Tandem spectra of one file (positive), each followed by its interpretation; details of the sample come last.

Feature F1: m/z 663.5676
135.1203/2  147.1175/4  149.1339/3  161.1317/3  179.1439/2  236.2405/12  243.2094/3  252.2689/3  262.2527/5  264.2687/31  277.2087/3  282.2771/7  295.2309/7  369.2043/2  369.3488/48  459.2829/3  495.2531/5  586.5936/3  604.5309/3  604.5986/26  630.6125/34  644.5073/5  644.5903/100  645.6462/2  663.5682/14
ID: Ion C45H75O3+, likely [M+H]+ of C45H74O3; structure open. Much of the strong signal is not assigned to this ion. Observed at 8.6 min.

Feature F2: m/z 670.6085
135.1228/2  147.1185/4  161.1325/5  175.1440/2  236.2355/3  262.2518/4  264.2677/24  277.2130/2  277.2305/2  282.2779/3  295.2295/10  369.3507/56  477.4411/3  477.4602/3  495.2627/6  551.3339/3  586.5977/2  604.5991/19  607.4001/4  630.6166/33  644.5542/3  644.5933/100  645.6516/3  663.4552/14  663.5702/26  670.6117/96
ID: Ion C42H81NNaO3+, likely [M+Na]+ of C42H81NO3; structure open. Likely class: Sphingolipids. This scan alone may not settle the call. Observed at 8.6 min.
Peaks: 161.1325 C12H17+ | 670.6117 C42H81NNaO3+ precursor

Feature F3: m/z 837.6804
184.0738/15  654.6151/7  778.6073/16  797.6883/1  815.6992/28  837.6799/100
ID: Best ion formula, uncertain: C47H95N2NaO6P+. Observed at 8.6 min.
Peaks: 778.6073 C44H86NNaO6P+ (C3H9N lost) | 837.6799 C47H95N2NaO6P+ precursor

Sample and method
Sample origin: Homo sapiens
Sample: material: plasma
Title: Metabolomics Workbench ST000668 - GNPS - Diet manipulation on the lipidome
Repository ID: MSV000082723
